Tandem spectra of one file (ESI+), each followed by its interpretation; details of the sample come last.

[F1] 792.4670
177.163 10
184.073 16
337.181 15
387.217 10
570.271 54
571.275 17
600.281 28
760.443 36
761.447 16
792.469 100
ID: Precursor loses CH4O to 760.443. No confident formula. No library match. RT 899 s.

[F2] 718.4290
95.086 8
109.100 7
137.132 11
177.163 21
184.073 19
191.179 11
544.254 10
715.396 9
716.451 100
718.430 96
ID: Small ions: 95.086 C7H11+. No confident formula. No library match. RT 898 s.

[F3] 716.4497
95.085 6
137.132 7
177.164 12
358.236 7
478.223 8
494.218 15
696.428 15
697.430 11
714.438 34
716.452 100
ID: Small ions: 95.085 C7H11+. No confident formula. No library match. RT 866 s.

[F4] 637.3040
147.117 14 C11H15+
239.046 8
337.024 51
338.027 6
393.086 41 C15H23O8P2+
469.119 7 C21H27O8P2+
525.181 19 C25H35O8P2+
581.244 29 C29H43O8P2+ (C4H8 lost)
582.246 9
637.306 100 C33H51O8P2+ (precursor)
ID: Tentative composition C33H51O8P2+. RT 903 s.
Structure candidates for C33H50O8P2 [M+H]+, most likely first: CC(C)(C)c1ccc(OP2(=O)OCC3(CO2)COP(=O)(Oc2ccc(C(C)(C)C)cc2C(C)(C)C)OC3)c(C(C)(C)C)c1 47% | not listed 53%

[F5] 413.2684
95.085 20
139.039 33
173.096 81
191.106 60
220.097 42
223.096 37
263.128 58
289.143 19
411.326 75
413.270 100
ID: Small ions: 95.085 C7H11+. No confident formula. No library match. RT 903 s.

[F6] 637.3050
147.117 15 C11H15+
239.046 8 C11H12O4P+
337.024 50
338.026 6
393.086 40 C15H23O8P2+
469.118 8 C21H27O8P2+
525.182 20 C25H35O8P2+
581.244 26 C29H43O8P2+ (C4H8 lost)
582.248 9
637.306 100 C33H51O8P2+ (precursor)
ID: Tentative composition C33H51O8P2+. RT 901 s.
Structure candidates for C33H50O8P2 [M+H]+, most likely first: CC(C)(C)c1ccc(OP2(=O)OCC3(CO2)COP(=O)(Oc2ccc(C(C)(C)C)cc2C(C)(C)C)OC3)c(C(C)(C)C)c1 47% | not listed 53%

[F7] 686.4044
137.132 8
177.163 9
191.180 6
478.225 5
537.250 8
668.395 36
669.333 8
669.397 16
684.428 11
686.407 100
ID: Precursor loses H2O to 668.395. No confident formula. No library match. RT 893 s.

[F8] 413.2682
95.085 19 C7H11+
137.132 24
139.039 37 C7H7O3+
177.054 18 C10H9O3+
220.096 18
223.096 39 C12H15O4+
261.113 18 C15H17O4+
263.127 60 C15H19O4+
289.143 17 C17H21O4+
413.269 100 C26H37O4+ (precursor)
ID: Tentative composition C26H37O4+. RT 884 s.

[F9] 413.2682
95.085 17 C7H11+
137.132 19
139.039 28 C7H7O3+
220.096 36
223.096 33 C12H15O4+
261.112 14 C15H17O4+
263.127 58 C15H19O4+
289.144 17 C17H21O4+
411.272 14
413.269 100 C26H37O4+ (precursor)
ID: Tentative composition C26H37O4+. RT 887 s.

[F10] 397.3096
69.070 9 C5H9+
95.085 7 C7H11+
109.101 12 C8H13+
397.310 100 C27H41O2+ (precursor)
ID: C27H41O2+; most likely C27H40O2 as [M+H]+. No structure assigned. RT 893 s.
Structure candidates for C27H40O2 [M+H]+, most likely first: CC1CCC(c2ccc(OC(=O)C3CCC(C4CCC(C)CC4)CC3)cc2)CC1 37% | CC(CCC1OC1(C)C)C1CCC2C3C=CC4=CC(=O)CCC4(C)C3CCC12C 17% | CC(C)CCCC(C)C1CCC2C3C4OC4C4=CC(=O)C=CC4(C)C3CCC12C 7% | not listed 39%

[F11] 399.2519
137.131 14
139.038 18 C7H7O3+
173.096 40 C12H13O+
191.106 35 C12H15O2+
209.081 43 C11H13O4+
247.096 16 C14H15O4+
249.112 52 C14H17O4+
275.127 19 C16H19O4+
397.309 48
399.252 100 C25H35O4+ (precursor)
ID: Tentative composition C25H35O4+. RT 865 s.

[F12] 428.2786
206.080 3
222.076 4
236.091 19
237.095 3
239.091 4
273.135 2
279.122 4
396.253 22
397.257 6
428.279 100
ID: Precursor loses CH4O to 396.253. No confident formula. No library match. RT 875 s.

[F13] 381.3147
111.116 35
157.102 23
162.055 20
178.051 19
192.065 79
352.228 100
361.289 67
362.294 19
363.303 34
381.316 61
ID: Ion formula C27H41O+; adduct and structure open. A better scan would help confirm this. RT 900 s.

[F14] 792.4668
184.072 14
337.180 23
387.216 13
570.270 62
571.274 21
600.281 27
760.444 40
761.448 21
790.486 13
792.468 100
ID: No confident formula. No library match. RT 865 s.

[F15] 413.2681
95.085 21 C7H11+
137.132 22
139.039 34 C7H7O3+
220.096 22
223.096 41 C12H15O4+
261.112 16 C15H17O4+
263.127 57 C15H19O4+
289.144 16 C17H21O4+
411.271 18
413.268 100 C26H37O4+ (precursor)
ID: Tentative composition C26H37O4+. RT 885 s.

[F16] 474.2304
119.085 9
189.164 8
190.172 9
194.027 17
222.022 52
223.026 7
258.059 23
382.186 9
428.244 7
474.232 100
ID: Small ions: 119.085 C9H11+. Formula candidates: C26H36NO5S+ (score 0.35, explains 94%); C20H37NNaO10+ (score 0.13, explains 88%). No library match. RT 879 s.

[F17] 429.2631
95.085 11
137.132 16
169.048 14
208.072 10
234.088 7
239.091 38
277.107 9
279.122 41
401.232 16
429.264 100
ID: Precursor loses C2H4 to 401.232. Formula candidates: C26H37O5+ (score 0.69, explains 89%). If C26H37O5+: fragment formulas: 401.232 C24H33O5+, 279.122 C15H19O5+, 277.107 C15H17O5+, 239.091 C12H15O5+, 169.048 C8H9O4+, 95.085 C7H11+. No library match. RT 863 s.

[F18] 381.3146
69.070 28 C5H9+
111.116 53 C8H15+
157.101 21 C12H13+
192.065 38
251.179 31 C19H23+
269.190 21 C19H25O+
352.228 42
361.290 45
363.305 28 C27H39+ (H2O lost)
381.315 100 C27H41O+ (precursor)
ID: Ion formula C27H41O+; adduct and structure open. Class: Steroids and steroid derivatives. A better scan would help confirm this. RT 902 s.

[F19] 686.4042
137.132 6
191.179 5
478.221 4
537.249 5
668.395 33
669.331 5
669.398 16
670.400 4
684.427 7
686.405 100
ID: Precursor loses H2O to 668.395. Formula candidates: C42H56NO7+ (score 0.54, explains 76%). The first would be C42H55NO7 as [M+H]+. If C42H56NO7+: fragments: 668.395 C42H54NO6+, 478.221 C28H32NO6+, 191.179 C14H23+. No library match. RT 894 s.

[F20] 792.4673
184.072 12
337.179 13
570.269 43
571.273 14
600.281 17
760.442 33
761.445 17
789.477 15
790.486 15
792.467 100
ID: Precursor loses CH4O to 760.442. No confident formula. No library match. RT 864 s.

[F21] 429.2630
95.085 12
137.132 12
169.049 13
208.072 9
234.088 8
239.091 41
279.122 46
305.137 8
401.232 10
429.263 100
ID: Precursor loses C2H4 to 401.232. Formula candidates: C26H37O5+ (score 0.71, explains 92%). If C26H37O5+: fragment formulas: 401.232 C24H33O5+, 305.137 C17H21O5+, 279.122 C15H19O5+, 239.091 C12H15O5+, 169.049 C8H9O4+, 95.085 C7H11+. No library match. RT 865 s.

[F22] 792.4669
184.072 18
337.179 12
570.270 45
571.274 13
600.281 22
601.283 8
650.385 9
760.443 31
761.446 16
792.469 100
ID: Precursor loses CH4O to 760.443. No confident formula. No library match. RT 901 s.

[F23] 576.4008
81.070 9 C6H9+
95.085 11 C7H11+
109.101 8 C8H13+
129.054 11 C6H9O3+
133.100 7 C10H13+
156.041 9 C3H11NO4P+
329.318 6 C24H41+
421.367 100 C27H49O3+
422.371 31
576.402 26 C30H59NO7P+ (precursor)
ID: Tentative composition C30H59NO7P+. RT 867 s.

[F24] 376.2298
81.069 4 C6H9+
95.085 7 C7H11+
107.085 12 C8H11+
124.021 6 C6H6NS+
126.037 5 C6H8NS+
138.037 21 C7H8NS+
166.068 6 C9H12NS+
232.115 19 C14H18NS+
316.209 100 C20H30NS+ (C2H4O2 lost)
317.212 18
ID: C22H34NO2S+; most likely C22H33NO2S as [M+H]+. No structure assigned. RT 890 s.

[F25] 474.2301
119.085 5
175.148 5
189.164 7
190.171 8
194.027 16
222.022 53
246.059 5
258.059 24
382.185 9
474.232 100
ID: Small ions: 119.085 C9H11+. Formula candidates: C26H36NO5S+ (score 0.38, explains 100%). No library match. RT 881 s.

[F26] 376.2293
95.086 6 C7H11+
107.085 16 C8H11+
121.101 6 C9H13+
124.021 8 C6H6NS+
126.037 8 C6H8NS+
138.037 27 C7H8NS+
166.068 8 C9H12NS+
232.115 22 C14H18NS+
316.209 100 C20H30NS+ (C2H4O2 lost)
317.212 23
ID: C22H34NO2S+; most likely C22H33NO2S as [M+H]+. No structure assigned. RT 888 s.

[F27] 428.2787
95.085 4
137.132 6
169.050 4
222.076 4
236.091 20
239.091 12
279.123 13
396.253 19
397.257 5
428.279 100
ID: Precursor loses CH4O to 396.253. Small ions: 95.085 C7H11+. Formula candidates: C26H38NO4+ (score 0.33, explains 66%). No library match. RT 873 s.

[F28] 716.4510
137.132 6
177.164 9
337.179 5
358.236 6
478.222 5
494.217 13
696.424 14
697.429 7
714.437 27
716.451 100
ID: Formula candidates: C44H62NO7+ (score 0.09, explains 100%). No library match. RT 864 s.

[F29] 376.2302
95.085 6 C7H11+
107.085 12 C8H11+
121.101 6 C9H13+
124.021 9 C6H6NS+
126.037 7 C6H8NS+
138.037 26 C7H8NS+
166.068 7 C9H12NS+
232.115 19 C14H18NS+
316.209 100 C20H30NS+ (C2H4O2 lost)
317.212 22
ID: C22H34NO2S+; most likely C22H33NO2S as [M+H]+. No structure assigned. RT 884 s.

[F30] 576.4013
81.070 6 C6H9+
95.085 11 C7H11+
109.102 5
119.085 5 C9H11+
123.116 5 C9H15+
129.054 12 C6H9O3+
156.041 8 C3H11NO4P+
421.368 100 C27H49O3+
422.372 27
576.403 25 C30H59NO7P+ (precursor)
ID: Tentative composition C30H59NO7P+. RT 870 s.

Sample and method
Species: Ircinia (sponge)
This injection: setting: Solomon Islands; material: frozen sponge tissue; method: C18 reversed phase, positive ESI, Bruker ImpactII Qq-TOF; extract: dichloromethane-methanol (1:1)
Data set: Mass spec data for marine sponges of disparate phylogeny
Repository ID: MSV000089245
